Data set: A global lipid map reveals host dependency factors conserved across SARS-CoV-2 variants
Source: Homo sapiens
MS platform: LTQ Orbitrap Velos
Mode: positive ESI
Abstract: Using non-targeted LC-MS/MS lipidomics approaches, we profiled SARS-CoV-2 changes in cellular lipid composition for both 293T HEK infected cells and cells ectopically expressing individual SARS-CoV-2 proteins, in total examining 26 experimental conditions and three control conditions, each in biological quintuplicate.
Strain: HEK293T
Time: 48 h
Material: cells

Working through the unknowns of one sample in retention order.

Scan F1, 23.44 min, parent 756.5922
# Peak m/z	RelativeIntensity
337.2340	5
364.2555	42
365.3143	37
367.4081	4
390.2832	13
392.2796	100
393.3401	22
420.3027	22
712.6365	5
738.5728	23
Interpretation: Best ion formula, uncertain: C43H83NO7P+.

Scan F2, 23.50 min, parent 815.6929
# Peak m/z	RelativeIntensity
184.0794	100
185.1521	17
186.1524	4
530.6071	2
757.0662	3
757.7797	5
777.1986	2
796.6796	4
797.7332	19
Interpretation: Best ion formula, uncertain: C47H94N2O6P+. What was isolated is the M+2 isotope of that ion.

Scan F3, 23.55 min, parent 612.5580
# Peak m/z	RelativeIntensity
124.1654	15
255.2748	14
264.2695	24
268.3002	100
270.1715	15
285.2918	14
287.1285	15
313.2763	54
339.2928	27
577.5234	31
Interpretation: Composition C37H74NO5+; not identified further.

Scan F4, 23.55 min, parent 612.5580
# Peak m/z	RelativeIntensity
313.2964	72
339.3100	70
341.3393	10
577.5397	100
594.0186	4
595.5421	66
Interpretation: Composition C37H74NO5+; not identified further. A better scan would help confirm this.

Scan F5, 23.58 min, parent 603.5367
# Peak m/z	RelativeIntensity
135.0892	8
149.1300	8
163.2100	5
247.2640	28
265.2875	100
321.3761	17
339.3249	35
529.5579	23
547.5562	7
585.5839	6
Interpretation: Best ion formula, uncertain: C39H71O4+.

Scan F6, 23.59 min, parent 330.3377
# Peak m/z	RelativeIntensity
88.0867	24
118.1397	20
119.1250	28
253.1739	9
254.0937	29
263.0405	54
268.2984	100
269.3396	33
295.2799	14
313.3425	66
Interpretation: Best ion formula, uncertain: C20H44NO2+. Some main peaks are unassigned, so the spectrum may be mixed.

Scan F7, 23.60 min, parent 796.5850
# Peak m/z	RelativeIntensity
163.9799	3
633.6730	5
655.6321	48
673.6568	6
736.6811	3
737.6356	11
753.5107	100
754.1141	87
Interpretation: Best ion formula, uncertain: C43H84NNaO8P+. A better scan would help confirm this. Some main peaks are unassigned, so the spectrum may be mixed.

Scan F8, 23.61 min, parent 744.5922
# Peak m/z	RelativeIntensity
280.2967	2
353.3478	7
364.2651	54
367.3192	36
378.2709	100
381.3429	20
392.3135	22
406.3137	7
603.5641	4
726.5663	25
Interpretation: Composition C42H83NO7P+; not identified further.

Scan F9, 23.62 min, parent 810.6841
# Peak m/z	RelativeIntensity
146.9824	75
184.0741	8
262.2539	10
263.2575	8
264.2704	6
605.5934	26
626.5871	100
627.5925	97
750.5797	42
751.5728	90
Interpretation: Best ion formula, uncertain: C48H92NO8+.

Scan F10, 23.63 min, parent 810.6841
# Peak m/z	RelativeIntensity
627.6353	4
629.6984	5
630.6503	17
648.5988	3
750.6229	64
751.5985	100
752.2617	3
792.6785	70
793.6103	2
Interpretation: Best ion formula, uncertain: C48H92NO8+. A better scan would help confirm this.

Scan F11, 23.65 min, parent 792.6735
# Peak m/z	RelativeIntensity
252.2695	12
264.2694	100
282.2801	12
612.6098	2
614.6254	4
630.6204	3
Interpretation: Likely the lipid HexCer 42:2;O2 (C48H91NO8, [M+H-H2O]+).

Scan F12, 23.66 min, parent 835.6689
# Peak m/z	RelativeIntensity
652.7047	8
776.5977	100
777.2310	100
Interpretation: Precursor loses C3H9N to 776.5977. Best ion formula, uncertain: C47H93N2NaO6P+.

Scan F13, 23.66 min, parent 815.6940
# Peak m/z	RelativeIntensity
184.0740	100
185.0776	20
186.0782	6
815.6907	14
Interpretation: Likely the lipid SM 42:2;O2 (C47H93N2O6P, [M+H]+). What was isolated is the M+2 isotope of that ion.

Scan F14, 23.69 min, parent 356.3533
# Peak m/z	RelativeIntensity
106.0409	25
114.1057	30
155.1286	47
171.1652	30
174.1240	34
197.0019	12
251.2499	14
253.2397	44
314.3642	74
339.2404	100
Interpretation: Composition C22H46NO2+; not identified further. Some main peaks are unassigned, so the spectrum may be mixed.

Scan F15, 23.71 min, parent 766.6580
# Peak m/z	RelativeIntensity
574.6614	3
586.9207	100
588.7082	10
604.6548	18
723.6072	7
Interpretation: Composition C46H88NO7+; not identified further. A better scan would help confirm this. Some main peaks are unassigned, so the spectrum may be mixed.

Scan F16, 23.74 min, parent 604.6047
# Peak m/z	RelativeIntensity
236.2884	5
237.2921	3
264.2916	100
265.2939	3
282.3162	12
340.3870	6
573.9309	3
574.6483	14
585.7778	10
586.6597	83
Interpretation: Best ion formula, uncertain: C40H78NO2+. A better scan would help confirm this. Some main peaks are unassigned, so the spectrum may be mixed.

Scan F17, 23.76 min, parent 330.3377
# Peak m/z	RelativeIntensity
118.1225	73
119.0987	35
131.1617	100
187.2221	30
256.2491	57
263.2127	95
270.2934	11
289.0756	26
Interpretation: Best ion formula, uncertain: C20H44NO2+. Some main peaks are unassigned, so the spectrum may be mixed.

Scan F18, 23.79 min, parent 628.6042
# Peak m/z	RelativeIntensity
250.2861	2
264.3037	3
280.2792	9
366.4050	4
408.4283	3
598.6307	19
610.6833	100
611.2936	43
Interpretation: Reads as inorganic or metal-containing ion.

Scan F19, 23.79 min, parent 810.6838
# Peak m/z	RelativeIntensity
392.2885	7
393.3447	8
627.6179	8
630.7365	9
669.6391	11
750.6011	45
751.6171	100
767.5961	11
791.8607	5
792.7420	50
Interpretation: Best ion formula, uncertain: C48H92NO8+. A better scan would help confirm this. Some main peaks are unassigned, so the spectrum may be mixed.

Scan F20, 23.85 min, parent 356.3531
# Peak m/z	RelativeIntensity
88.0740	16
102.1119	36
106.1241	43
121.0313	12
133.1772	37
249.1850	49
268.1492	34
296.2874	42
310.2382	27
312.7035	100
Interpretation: Composition C22H46NO2+; not identified further. Some main peaks are unassigned, so the spectrum may be mixed.

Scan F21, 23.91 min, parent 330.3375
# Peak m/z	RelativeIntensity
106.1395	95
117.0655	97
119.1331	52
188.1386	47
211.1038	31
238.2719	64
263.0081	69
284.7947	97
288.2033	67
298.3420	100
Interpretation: Best ion formula, uncertain: C20H44NO2+. Some main peaks are unassigned, so the spectrum may be mixed.

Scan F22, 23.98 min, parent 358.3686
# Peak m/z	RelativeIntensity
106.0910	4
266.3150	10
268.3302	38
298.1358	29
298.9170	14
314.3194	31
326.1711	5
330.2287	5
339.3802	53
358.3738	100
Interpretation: Composition C22H48NO2+; not identified further. A better scan would help confirm this.

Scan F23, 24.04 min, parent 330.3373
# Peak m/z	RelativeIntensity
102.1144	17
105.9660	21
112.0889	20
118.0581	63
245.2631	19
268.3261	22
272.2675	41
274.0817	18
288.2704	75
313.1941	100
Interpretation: Best ion formula, uncertain: C20H44NO2+. Some main peaks are unassigned, so the spectrum may be mixed.

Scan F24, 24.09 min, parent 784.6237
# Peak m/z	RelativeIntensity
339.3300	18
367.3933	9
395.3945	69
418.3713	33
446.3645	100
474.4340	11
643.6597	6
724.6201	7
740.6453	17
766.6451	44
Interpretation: A weak lead: PE 40:1, C45H88NO8P, [M+H-H2O]+.

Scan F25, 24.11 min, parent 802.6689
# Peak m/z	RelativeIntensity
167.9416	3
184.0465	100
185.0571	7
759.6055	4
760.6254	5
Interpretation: Best ion formula, uncertain: C46H93NO7P+. A better scan would help confirm this.

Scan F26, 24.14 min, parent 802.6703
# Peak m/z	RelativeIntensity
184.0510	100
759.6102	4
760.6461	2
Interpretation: Best ion formula, uncertain: C46H93NO7P+. A better scan would help confirm this.

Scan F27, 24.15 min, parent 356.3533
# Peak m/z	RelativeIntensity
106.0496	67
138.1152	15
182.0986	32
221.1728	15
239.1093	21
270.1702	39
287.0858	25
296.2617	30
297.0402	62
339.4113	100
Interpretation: Composition C22H46NO2+; not identified further. Some main peaks are unassigned, so the spectrum may be mixed.

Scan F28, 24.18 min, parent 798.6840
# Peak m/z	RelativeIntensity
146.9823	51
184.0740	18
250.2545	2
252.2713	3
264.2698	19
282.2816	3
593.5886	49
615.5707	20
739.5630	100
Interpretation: Best ion formula, uncertain: C47H92NO8+. A better scan would help confirm this.

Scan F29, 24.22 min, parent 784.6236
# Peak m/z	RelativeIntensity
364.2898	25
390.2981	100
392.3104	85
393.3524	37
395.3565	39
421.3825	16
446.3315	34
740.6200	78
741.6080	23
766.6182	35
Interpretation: Best ion formula, uncertain: C45H87NO7P+.

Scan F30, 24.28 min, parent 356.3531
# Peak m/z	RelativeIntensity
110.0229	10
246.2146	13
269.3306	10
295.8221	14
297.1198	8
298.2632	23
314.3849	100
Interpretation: Composition C22H46NO2+; not identified further.

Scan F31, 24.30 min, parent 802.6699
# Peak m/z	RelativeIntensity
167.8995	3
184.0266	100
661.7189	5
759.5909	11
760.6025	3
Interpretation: Composition C46H93NO7P+; not identified further. A better scan would help confirm this.

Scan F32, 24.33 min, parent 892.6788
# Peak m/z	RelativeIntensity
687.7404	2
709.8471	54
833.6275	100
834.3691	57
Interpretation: Composition C50H96NNaO8P+; not identified further. A better scan would help confirm this. Some main peaks are unassigned, so the spectrum may be mixed.

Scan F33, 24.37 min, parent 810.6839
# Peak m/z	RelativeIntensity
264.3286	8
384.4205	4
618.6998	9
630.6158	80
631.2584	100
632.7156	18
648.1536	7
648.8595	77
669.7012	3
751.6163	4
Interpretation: Best ion formula, uncertain: C48H92NO8+. Some main peaks are unassigned, so the spectrum may be mixed.

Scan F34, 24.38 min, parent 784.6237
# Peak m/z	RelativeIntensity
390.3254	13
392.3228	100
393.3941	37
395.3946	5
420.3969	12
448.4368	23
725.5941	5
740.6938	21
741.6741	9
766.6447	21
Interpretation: A weak lead: PE 40:1, C45H88NO8P, [M+H-H2O]+.
